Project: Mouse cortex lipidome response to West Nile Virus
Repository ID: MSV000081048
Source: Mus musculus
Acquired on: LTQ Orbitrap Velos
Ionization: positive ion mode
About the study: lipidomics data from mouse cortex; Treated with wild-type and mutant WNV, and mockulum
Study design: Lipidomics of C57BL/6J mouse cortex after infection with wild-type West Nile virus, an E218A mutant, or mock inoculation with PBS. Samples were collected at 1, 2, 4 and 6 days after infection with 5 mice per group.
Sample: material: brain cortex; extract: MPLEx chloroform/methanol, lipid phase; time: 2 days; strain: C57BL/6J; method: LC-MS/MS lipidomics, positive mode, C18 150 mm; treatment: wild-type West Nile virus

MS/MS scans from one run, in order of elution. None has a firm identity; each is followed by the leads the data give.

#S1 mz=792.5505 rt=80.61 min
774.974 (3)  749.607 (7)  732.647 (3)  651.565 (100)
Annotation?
Ion formula C45H79NO8P+; adduct and structure open. Class: Glycerophospholipids. This scan alone may not settle the call. (p = 0.98)

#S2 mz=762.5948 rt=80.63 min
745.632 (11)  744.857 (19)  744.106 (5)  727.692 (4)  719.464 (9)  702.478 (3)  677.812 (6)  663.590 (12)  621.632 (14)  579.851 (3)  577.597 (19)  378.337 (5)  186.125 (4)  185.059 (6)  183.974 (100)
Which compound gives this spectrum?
Best ion formula, uncertain: C42H85NO8P+. This scan alone may not settle the call. Some main peaks are unassigned, so the spectrum may be mixed.

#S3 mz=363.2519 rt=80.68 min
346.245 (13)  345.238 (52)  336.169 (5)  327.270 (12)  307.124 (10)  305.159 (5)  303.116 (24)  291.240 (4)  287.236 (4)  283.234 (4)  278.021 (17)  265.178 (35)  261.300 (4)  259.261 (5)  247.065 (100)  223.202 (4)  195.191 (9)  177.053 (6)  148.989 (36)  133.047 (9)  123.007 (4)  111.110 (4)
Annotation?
Best ion formula, uncertain: C22H35O4+. Some main peaks are unassigned, so the spectrum may be mixed.

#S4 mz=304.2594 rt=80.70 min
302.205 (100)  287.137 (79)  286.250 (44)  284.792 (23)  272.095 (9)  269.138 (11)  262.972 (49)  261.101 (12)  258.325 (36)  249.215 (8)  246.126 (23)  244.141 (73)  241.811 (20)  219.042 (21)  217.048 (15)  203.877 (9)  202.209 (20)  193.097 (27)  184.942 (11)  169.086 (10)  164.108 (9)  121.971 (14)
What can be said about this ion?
Ion formula C18H35NNaO+; adduct and structure open. Another ion of the same compound would help confirm this. Some main peaks are unassigned, so the spectrum may be mixed.

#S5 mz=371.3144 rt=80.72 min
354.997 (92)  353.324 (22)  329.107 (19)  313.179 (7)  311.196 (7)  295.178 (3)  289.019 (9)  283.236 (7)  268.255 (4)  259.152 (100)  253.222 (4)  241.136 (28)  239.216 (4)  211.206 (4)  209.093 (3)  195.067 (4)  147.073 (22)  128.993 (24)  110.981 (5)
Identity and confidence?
Ion formula C22H43O4+; adduct and structure open. This scan alone may not settle the call. Some main peaks are unassigned, so the spectrum may be mixed.

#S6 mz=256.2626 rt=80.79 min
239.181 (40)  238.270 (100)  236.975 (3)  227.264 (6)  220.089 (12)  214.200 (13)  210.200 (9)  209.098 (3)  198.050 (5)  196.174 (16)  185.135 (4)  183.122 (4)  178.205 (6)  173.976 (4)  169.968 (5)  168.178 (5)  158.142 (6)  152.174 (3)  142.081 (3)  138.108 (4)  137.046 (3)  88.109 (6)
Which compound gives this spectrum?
Best ion formula, uncertain: C16H34NO+. This scan alone may not settle the call.

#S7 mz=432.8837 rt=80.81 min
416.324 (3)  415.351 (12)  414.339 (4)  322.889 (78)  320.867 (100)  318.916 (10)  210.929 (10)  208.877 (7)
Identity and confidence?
Reads as inorganic or metal-containing ion. This scan alone may not settle the call. (p = 0.78)

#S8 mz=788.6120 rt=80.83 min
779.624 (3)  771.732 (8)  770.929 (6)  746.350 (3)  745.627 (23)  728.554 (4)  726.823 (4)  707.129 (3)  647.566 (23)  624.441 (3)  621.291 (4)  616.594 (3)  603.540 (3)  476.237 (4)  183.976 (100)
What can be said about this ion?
A weak lead: PA 41:2, C44H83O8P, [M+NH4]+. This scan alone may not settle the call. (p = 0.52).
Assigned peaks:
728.554 C41H79NO7P+ (C3H8O lost)

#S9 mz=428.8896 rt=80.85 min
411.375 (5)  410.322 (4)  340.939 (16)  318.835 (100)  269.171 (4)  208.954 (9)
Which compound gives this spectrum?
Ion formula C9H16Cl6O4P+; adduct and structure open. This scan alone may not settle the call.

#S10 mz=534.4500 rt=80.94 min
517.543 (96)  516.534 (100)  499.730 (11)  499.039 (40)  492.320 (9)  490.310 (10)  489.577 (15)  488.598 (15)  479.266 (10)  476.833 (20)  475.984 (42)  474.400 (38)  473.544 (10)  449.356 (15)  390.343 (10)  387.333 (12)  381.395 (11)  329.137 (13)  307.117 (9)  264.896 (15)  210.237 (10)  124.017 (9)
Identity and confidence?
Best ion formula, uncertain: C33H60NO4+. This scan alone may not settle the call. Some main peaks are unassigned, so the spectrum may be mixed.

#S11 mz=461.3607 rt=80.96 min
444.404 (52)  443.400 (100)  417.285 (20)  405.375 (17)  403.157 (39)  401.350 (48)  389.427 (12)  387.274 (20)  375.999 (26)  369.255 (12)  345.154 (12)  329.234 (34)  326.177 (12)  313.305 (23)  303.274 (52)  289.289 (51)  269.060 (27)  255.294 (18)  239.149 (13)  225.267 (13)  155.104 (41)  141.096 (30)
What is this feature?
Best ion formula, uncertain: C29H49O4+.

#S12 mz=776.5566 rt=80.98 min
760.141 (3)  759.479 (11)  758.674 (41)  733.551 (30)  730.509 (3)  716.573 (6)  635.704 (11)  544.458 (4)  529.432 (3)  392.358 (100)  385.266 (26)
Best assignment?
Best ion formula, uncertain: C45H79NO7P+. Class: Glycerophospholipids. (p = 0.74).
Assigned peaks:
733.551 C44H78O6P+ (HNCO lost)

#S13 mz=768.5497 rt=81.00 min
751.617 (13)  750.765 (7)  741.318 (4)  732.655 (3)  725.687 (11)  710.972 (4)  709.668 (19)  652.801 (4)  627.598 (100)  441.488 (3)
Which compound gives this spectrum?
Best ion formula, uncertain: C43H79NO8P+.

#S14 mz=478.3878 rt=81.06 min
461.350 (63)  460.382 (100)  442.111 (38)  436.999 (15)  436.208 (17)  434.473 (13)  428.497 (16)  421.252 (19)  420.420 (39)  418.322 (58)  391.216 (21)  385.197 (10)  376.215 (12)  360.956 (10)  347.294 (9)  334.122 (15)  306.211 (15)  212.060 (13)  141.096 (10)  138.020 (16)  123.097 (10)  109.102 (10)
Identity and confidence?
Best ion formula, uncertain: C29H52NO4+.

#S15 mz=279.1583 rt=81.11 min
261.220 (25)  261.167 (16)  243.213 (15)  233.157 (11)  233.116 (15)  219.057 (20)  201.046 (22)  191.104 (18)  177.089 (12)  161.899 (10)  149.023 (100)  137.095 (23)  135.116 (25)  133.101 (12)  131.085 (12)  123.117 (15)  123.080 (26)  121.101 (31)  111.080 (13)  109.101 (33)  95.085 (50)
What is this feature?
C16H23O4+; most likely C16H22O4 as [M+H]+. No structure assigned. Class: Benzene and substituted derivatives. (p = 0.96).
Ranked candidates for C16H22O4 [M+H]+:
Dibutyl phthalate, CCCCOC(=O)c1ccccc1C(=O)OCCCC: 0.30
Diisobutyl phthalate, CC(C)COC(=O)c1ccccc1C(=O)OCC(C)C: 0.07
none of these: 0.63
Assigned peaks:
233.116 C14H17O3+ (C2H6O lost)
149.023 C8H5O3+
135.116 C10H15+
133.101 C10H13+
131.085 C10H11+
123.117 C9H15+
123.080 C8H11O+
121.101 C9H13+
111.080 C7H11O+
109.101 C8H13+
95.085 C7H11+

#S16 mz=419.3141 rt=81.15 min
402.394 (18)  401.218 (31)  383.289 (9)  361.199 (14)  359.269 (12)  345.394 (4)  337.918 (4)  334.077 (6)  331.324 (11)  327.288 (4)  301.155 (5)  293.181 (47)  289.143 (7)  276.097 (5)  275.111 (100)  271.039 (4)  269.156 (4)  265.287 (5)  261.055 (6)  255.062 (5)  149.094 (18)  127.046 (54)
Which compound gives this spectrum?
Best ion formula, uncertain: C26H43O4+. This scan alone may not settle the call. Some main peaks are unassigned, so the spectrum may be mixed.

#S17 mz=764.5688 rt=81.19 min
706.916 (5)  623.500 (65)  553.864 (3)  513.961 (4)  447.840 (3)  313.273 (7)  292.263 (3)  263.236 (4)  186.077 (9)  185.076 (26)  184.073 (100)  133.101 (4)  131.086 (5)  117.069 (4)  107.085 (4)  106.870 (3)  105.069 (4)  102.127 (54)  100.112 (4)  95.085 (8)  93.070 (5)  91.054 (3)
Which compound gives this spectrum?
Fragments with one fitting formula: 131.086 C10H11+, 102.127 C6H16N+, 95.085 C7H11+.

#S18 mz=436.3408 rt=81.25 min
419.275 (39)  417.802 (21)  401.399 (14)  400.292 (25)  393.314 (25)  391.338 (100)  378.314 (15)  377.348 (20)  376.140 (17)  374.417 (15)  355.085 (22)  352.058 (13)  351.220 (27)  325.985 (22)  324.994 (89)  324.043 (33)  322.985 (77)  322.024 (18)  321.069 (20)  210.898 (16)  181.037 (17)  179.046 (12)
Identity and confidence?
Best ion formula, uncertain: C26H46NO4+. Some main peaks are unassigned, so the spectrum may be mixed.

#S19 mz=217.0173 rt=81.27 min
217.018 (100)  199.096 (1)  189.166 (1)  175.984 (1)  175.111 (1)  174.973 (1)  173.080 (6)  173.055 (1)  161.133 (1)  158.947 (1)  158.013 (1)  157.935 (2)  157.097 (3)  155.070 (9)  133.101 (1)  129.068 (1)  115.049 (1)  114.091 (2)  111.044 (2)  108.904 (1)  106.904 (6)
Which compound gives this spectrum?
Fragments with one fitting formula: 111.044 C6H7O2+.

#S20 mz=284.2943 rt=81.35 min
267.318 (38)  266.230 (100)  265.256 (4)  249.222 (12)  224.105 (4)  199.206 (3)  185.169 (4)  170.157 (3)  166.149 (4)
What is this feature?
Best ion formula, uncertain: C18H38NO+.

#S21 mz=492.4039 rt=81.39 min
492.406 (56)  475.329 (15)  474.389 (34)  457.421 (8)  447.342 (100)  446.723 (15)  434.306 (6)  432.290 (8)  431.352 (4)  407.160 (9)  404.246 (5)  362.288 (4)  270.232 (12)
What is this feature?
Best ion formula, uncertain: C30H54NO4+. This scan alone may not settle the call.

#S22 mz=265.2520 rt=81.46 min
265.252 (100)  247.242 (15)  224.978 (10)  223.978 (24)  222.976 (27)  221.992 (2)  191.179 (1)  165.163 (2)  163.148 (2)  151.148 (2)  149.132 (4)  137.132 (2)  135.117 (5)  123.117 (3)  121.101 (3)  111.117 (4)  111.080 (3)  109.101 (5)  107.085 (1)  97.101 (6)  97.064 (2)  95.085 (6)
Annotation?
Ion formula C18H33O+; adduct and structure open.
